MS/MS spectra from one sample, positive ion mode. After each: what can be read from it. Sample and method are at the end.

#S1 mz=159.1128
(56.050, 100) C3H6N+
(58.065, 9) C3H8N+
(67.018, 7) C4H3O+ (C3H12N2O lost)
(70.020, 6)
(71.060, 11) C3H7N2+ (C4H8O2 lost)
(72.044, 24) C3H6NO+ (C4H9NO lost)
(72.081, 9) C4H10N+ (C3H5NO2 lost)
(75.044, 64) C3H7O2+ (C4H8N2 lost)
(79.906, 6)
(83.060, 43) C4H7N2+ (C3H8O2 lost)
(83.063, 10)
(84.960, 8)
(85.003, 7)
(85.076, 52) C4H9N2+ (C3H6O2 lost)
(86.060, 8) C4H8NO+ (C3H7NO lost)
(87.005, 6)
(94.900, 9)
(99.081, 10) C6H11O+ (CH4N2O lost)
(99.092, 17) C5H11N2+ (C2H4O2 lost)
(102.055, 38) C4H8NO2+ (C3H7N lost)
(114.055, 6) C5H8NO2+ (C2H7N lost)
(115.087, 69) C5H11N2O+ (C2H4O lost)
(129.066, 8) C5H9N2O2+ (C2H6 lost)
(129.102, 11) C6H13N2O+ (CH2O lost)
(130.050, 50)
(131.082, 15) C5H11N2O2+ (C2H4 lost)
(159.113, 79) C7H15N2O2+ precursor
Ion formula probably C7H15N2O2+. (p = 0.76). Retention 13.7 min. CE 35.

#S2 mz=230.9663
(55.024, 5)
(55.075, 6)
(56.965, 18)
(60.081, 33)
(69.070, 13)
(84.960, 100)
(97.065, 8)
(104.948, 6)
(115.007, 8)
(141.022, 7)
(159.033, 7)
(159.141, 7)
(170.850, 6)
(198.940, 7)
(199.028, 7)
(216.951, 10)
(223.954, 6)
No confident formula. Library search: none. The spectrum may be mixed. Retention 13.7 min. CE 35.

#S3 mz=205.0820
(56.050, 37) C3H6N+
(56.965, 5)
(57.070, 24) C4H9+
(64.935, 4)
(65.039, 11) C5H5+
(72.081, 8) C4H10N+
(73.028, 6) C3H5O2+
(73.065, 5) C4H9O+
(82.946, 4)
(84.960, 22)
(86.993, 4)
(93.034, 4)
(102.055, 17) C4H8NO2+
(105.003, 4)
(110.941, 9)
(112.956, 8)
(114.948, 3)
(121.028, 9)
(121.040, 5) C6H5N2O+ (CH8O4 lost)
(130.050, 100) C5H8NO3+ (C2H5NO2 lost)
(145.017, 3)
(149.023, 49)
(150.141, 3)
(158.996, 3)
(159.050, 4)
(173.012, 3)
(177.087, 4)
(205.083, 4) C7H13N2O5+ precursor
C7H13N2O5+; most likely C7H12N2O5 as [M+H]+. No structure assigned. Likely class: Carboxylic acids and derivatives. (p = 0.89). Retention 13.7 min. CE 35.
Possible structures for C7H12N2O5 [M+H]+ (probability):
  O=CN(CCNCC(=O)O)CC(=O)O (in silico) 0.18
  glycyl-glutamate, NCC(=O)NC(CCC(=O)O)C(=O)O 0.04
  none of these 0.78

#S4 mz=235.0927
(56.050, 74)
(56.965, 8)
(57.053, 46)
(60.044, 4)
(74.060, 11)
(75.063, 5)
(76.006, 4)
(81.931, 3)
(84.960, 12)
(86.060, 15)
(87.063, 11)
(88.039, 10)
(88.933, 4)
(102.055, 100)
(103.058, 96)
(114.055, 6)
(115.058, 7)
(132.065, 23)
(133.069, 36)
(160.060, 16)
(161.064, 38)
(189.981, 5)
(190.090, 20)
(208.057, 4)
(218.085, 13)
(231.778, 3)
Tentatively Ethylenediaminetriacetic acid, O=C(O)CNCCN(CC(=O)O)CC(=O)O (C8H14N2O6, [M+H]+). Some main peaks are unassigned, so the spectrum may be mixed. Retention 13.8 min. CE 35.

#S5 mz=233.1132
(56.050, 30) C3H6N+
(56.965, 23)
(58.065, 21) C3H8N+
(60.045, 12) C2H6NO+
(70.065, 16) C4H8N+
(70.980, 7)
(74.060, 20) C3H8NO+
(75.044, 9) C3H7O2+
(84.960, 60)
(86.060, 53) C4H8NO+
(88.039, 13) C3H6NO2+
(97.076, 13) C5H9N2+
(98.084, 39)
(99.092, 12) C5H11N2+
(102.055, 14) C4H8NO2+
(113.107, 10) C6H13N2+
(114.055, 29) C5H8NO2+
(132.065, 100) C5H10NO3+
(143.081, 53) C6H11N2O2+ (C3H6O3 lost)
(153.028, 26)
(160.060, 76) C6H10NO4+ (C3H7NO lost)
(172.952, 12)
(190.962, 8)
(201.087, 38) C8H13N2O4+ (CH4O lost)
(201.097, 9)
(205.038, 7)
(219.053, 9)
(233.115, 10) C9H17N2O5+ precursor
Ion formula probably C9H17N2O5+. (p = 0.78) The spectrum may be mixed. Retention 13.9 min. CE 35.

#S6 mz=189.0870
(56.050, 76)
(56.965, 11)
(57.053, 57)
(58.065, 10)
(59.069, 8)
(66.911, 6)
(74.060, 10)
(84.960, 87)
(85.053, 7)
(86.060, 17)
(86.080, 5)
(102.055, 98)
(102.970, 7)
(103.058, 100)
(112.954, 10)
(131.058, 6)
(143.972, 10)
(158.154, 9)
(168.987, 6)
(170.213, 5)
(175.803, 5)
Ion formula probably C7H13N2O4+. Some main peaks are unassigned, so the spectrum may be mixed. Retention 13.9 min. CE 35.

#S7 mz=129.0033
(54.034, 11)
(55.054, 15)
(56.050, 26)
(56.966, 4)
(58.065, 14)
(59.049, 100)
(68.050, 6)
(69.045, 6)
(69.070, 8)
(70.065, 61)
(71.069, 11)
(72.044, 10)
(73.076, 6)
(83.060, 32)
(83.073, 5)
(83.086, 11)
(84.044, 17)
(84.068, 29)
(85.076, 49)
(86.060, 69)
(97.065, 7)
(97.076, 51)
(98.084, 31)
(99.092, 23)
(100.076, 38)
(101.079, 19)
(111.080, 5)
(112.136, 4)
No confident formula. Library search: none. The spectrum may be mixed. Retention 13.9 min. CE 35.

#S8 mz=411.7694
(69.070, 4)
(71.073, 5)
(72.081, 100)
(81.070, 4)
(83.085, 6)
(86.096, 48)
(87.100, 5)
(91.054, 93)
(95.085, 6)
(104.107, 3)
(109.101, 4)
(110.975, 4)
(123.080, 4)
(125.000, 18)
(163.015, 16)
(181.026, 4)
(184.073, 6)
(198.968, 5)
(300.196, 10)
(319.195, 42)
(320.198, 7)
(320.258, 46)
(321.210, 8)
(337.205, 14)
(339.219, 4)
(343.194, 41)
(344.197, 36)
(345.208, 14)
By mass alone: 95.085 C7H11+, 91.054 C7H7+, 86.096 C5H12N+, 83.085 C6H11+, 72.081 C4H10N+. Commonly read as 91.054 (benzyl or tropylium), though other structures fit. No confident formula. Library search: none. The spectrum may be mixed. Retention 13.9 min. CE 35.

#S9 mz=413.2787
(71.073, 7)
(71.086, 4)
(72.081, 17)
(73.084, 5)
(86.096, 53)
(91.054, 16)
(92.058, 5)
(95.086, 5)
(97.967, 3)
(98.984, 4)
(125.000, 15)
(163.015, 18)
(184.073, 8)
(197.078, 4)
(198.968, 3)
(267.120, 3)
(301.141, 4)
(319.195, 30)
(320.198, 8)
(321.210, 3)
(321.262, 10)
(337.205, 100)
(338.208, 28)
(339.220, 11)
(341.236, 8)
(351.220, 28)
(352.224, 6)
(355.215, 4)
By mass alone: 91.054 C7H7+, 86.096 C5H12N+, 72.081 C4H10N+. Commonly read as 91.054 (benzyl or tropylium), though other structures fit. No confident formula. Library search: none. The spectrum may be mixed. Retention 14.0 min. CE 35.

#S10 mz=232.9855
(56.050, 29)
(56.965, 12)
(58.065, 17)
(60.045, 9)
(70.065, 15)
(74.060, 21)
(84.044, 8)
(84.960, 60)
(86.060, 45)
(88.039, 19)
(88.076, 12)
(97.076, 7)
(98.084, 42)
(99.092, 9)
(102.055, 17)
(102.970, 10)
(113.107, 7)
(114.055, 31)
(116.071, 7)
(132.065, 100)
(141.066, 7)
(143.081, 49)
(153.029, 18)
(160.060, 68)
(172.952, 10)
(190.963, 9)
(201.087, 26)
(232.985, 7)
No confident formula. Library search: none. The spectrum may be mixed. Retention 14.1 min. CE 35.

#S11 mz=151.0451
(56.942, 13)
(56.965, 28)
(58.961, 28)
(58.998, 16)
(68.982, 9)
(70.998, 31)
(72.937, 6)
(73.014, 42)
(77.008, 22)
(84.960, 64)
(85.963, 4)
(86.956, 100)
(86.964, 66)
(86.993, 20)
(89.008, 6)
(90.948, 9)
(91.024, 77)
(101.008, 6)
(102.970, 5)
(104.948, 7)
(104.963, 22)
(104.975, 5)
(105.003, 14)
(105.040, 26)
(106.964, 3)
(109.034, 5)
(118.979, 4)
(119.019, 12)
Losses from the precursor: CH4O to 119.019, CH2O2 to 105.040, C2H6O to 105.003, C2H4O2 to 91.024. No confident formula. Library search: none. Retention 14.1 min. CE 35.

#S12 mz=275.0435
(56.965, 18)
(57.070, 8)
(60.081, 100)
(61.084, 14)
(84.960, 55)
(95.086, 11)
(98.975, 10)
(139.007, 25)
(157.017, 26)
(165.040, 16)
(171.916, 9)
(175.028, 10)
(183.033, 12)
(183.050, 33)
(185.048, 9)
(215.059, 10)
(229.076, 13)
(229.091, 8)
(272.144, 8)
By mass alone: 95.086 C7H11+, 60.081 C3H10N+, 57.070 C4H9+. No confident formula. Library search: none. Retention 14.1 min. CE 35.

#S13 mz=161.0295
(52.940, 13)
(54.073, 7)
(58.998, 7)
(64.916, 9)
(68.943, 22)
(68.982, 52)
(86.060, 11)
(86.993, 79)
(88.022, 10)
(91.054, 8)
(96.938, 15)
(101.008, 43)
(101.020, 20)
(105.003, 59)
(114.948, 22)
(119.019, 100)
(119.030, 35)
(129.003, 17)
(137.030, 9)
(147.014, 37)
Losses from the precursor: CH4O to 129.003, C2H2O to 119.019, C2H4O2 to 101.008. No confident formula. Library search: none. Retention 14.1 min. CE 35.

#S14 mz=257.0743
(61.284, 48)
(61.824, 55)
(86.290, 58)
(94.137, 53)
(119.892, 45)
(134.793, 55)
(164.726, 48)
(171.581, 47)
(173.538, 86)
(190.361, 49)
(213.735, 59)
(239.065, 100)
Ion formula C8H14N2NaO6+; adduct and structure open. This ion alone may not settle the call. Some main peaks are unassigned, so the spectrum may be mixed. Retention 14.2 min. CE 35.

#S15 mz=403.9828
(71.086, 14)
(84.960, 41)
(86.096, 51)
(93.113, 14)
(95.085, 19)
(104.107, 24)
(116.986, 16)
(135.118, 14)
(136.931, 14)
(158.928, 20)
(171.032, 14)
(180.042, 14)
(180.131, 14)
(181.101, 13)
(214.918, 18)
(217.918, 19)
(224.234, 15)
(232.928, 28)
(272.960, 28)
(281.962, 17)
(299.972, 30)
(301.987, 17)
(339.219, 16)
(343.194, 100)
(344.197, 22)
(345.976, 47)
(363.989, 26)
Likely inorganic or metal-containing ion. A better scan would help confirm this. (p = 0.78). Retention 14.4 min. CE 35.

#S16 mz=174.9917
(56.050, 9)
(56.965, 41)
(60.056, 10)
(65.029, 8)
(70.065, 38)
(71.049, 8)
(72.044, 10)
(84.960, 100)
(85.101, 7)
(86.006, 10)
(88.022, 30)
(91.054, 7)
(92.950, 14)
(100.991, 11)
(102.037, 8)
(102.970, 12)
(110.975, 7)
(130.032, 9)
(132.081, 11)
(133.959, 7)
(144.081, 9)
Likely inorganic or metal-containing ion. A better scan would help confirm this. (p = 0.78). Retention 14.5 min. CE 35.

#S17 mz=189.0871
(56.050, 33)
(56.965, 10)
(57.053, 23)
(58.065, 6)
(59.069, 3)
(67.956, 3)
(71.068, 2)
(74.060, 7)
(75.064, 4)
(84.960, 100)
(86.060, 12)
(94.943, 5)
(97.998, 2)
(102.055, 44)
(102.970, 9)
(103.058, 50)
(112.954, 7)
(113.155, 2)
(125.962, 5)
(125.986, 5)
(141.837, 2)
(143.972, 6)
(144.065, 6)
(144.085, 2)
Ion formula probably C7H13N2O4+. Some main peaks are unassigned, so the spectrum may be mixed. Retention 14.5 min. CE 35.

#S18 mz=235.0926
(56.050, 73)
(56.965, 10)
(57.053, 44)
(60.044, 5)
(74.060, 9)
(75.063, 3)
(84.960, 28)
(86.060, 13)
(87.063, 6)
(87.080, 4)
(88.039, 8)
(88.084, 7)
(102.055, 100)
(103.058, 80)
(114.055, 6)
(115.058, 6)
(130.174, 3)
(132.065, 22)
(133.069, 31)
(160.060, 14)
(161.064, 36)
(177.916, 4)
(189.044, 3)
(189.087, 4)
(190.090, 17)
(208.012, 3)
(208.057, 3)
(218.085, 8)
Tentatively Ethylenediaminetriacetic acid, O=C(O)CNCCN(CC(=O)O)CC(=O)O (C8H14N2O6, [M+H]+). Some main peaks are unassigned, so the spectrum may be mixed. Retention 14.5 min. CE 35.

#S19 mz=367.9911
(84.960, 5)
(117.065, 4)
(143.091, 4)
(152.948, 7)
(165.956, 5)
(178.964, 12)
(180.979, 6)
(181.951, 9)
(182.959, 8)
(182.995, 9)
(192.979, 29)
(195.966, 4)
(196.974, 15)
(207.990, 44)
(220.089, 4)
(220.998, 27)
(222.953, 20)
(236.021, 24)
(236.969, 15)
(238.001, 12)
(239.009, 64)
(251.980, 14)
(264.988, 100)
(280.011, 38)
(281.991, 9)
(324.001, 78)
Reads as iron adduct ion (FeC9H14NO11+). (p = 0.84). Retention 14.5 min. CE 35.

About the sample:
Acquired on: Thermo Orbitrap ID-X tribrid
Run type: pooled QC
Sample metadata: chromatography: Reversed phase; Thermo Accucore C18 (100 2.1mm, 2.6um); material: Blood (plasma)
Data set: Metabolomics of COVID patients
Accession: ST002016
